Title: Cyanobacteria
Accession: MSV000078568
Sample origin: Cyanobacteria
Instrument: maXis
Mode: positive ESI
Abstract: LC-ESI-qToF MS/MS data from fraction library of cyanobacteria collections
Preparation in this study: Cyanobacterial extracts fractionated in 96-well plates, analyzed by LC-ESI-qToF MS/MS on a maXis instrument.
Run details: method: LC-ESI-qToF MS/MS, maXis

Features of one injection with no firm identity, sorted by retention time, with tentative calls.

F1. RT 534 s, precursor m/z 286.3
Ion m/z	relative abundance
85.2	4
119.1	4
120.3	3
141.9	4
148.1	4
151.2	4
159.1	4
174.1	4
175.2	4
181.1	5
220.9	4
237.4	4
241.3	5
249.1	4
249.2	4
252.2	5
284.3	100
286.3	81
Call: Tentative composition C18H40NO+. A better scan would help confirm this.

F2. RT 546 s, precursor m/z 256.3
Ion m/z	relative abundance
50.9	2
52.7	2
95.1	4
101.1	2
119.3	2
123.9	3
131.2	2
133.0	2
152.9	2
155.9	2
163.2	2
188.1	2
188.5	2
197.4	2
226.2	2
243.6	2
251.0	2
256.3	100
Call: Ion formula C16H34NO+; adduct and structure open. A better scan would help confirm this.

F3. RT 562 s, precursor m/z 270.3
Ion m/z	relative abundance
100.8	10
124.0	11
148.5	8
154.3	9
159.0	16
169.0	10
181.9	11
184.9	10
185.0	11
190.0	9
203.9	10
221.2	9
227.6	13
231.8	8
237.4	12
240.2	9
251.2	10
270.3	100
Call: Tentative composition C17H36NO+. A better scan would help confirm this.

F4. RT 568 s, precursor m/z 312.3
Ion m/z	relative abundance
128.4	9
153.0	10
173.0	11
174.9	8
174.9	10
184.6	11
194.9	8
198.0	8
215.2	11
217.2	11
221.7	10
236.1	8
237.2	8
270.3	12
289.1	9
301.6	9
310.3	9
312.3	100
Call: Tentative composition C20H42NO+. A better scan would help confirm this.

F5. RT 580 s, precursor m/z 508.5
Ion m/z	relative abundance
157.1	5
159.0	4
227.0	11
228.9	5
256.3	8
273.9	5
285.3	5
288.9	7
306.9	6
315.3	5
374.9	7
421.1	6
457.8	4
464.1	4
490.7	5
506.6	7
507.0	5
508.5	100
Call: Tentative composition C34H70NO+. The call may need more than this one scan.

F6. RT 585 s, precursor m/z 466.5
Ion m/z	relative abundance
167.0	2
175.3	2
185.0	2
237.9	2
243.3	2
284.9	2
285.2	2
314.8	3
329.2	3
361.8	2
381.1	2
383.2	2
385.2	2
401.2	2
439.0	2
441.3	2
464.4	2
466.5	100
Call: Tentative composition C32H68N+. A better scan would help confirm this.

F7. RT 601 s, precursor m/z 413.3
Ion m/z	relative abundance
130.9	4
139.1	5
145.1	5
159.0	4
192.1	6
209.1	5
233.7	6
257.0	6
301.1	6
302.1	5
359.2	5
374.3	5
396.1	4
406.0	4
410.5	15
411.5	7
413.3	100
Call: Tentative composition C24H38NaO4+. A better scan would help confirm this.

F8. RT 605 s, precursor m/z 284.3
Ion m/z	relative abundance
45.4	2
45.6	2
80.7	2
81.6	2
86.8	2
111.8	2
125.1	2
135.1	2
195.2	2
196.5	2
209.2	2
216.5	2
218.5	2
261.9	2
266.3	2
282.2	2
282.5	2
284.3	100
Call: Tentative composition C18H38NO+. A better scan would help confirm this.

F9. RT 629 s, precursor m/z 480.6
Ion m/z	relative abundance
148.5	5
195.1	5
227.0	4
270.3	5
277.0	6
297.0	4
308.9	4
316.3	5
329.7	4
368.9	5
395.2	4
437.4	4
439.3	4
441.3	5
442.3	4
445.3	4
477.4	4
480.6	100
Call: Tentative composition C33H70N+. A better scan would help confirm this.

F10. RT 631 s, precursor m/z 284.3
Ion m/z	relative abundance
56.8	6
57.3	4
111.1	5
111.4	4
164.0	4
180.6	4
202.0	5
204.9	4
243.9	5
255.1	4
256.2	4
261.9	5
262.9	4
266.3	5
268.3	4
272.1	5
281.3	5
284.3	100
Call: Tentative composition C18H38NO+. A better scan would help confirm this.

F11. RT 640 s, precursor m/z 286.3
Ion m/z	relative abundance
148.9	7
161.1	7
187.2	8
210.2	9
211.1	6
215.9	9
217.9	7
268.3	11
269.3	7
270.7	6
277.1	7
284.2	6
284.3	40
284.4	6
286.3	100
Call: Tentative composition C18H40NO+. A better scan would help confirm this.

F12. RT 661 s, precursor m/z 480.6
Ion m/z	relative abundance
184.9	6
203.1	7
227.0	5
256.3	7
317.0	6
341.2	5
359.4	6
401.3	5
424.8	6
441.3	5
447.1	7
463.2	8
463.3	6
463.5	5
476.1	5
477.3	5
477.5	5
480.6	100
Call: Tentative composition C33H70N+. A better scan would help confirm this.

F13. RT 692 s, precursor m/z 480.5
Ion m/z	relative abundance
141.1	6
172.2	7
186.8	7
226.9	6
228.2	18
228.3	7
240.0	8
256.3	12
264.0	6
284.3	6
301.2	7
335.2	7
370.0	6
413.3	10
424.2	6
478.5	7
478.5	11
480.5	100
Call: Tentative composition C32H66NO+. A better scan would help confirm this.

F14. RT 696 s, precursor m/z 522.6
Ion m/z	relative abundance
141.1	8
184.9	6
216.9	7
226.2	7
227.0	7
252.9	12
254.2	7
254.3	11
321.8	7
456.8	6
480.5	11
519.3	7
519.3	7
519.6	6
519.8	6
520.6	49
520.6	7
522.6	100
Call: Tentative composition C36H76N+. A better scan would help confirm this.

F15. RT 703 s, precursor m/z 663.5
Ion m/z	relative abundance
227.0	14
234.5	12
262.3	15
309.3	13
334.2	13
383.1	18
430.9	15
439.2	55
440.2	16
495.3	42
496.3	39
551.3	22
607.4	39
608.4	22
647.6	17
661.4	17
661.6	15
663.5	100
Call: Ion formula C42H64O4P+; adduct and structure open. A better scan would help confirm this.

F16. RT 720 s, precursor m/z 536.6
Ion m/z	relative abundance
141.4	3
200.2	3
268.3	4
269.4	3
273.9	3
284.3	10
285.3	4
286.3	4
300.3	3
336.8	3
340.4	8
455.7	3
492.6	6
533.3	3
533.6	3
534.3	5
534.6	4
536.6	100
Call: Tentative composition C36H74NO+. A better scan would help confirm this.

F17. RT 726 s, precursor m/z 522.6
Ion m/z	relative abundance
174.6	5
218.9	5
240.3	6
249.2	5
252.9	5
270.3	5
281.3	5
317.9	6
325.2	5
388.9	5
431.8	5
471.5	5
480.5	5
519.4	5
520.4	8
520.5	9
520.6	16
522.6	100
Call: Tentative composition C36H76N+. A better scan would help confirm this.

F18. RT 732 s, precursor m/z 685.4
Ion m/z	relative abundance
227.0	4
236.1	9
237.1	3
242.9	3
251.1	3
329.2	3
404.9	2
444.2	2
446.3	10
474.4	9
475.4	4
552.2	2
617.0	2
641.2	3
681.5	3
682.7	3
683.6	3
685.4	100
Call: Ion formula C42H63NaO4P+; adduct and structure open. This ion alone may not settle the call.

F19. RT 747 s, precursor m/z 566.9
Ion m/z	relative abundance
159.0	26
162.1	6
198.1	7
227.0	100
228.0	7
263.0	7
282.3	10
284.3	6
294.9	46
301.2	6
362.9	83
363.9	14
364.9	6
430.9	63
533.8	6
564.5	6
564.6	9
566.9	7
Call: Reads as inorganic or metal-containing ion. A better scan would help confirm this. Confidence 0.54.
